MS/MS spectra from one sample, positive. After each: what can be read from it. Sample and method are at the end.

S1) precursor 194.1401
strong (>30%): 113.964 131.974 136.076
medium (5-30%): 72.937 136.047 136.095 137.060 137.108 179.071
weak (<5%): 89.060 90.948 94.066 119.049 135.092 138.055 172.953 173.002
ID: Composition C9H16N5+; not identified further. This scan alone may not settle the call. Much of the strong signal is not assigned to this ion. Observed at 0.6 min.

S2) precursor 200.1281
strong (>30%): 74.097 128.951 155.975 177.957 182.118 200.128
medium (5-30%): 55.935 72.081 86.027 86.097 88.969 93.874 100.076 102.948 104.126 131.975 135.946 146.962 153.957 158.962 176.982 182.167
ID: Composition C10H18NO3+; not identified further. Observed at 1.9 min.

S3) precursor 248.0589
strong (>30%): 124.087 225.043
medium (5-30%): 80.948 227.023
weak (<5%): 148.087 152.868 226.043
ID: Reads as siloxane background ion. Observed at 9.3 min.

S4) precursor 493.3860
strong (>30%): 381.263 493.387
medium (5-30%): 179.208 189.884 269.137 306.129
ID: Ion formula probably C28H54NaO5+. Observed at 9.9 min.
Peak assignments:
m/z 269.137 C12H22NaO5+
m/z 381.263 C20H38NaO5+
m/z 493.387 C28H54NaO5+ (precursor)
Structure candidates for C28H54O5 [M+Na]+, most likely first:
hexadecyl 2-(2-octan-4-yloxy-2-oxoethoxy)acetate, CCCCCCCCCCCCCCCCOC(=O)COCC(=O)OC(CCC)CCCC 10%
something else 90%

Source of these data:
Sample origin: Rattus norvegicus
MS platform: Q Exactive
Preparation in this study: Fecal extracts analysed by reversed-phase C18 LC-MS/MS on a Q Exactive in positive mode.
Material: feces
Setting: chronic disruption of rhythms
Treatment: control diet
Title: ONR Primary - Rat - fecal
Keywords: ONR, Stool, metabolomics, sleep, GNPS
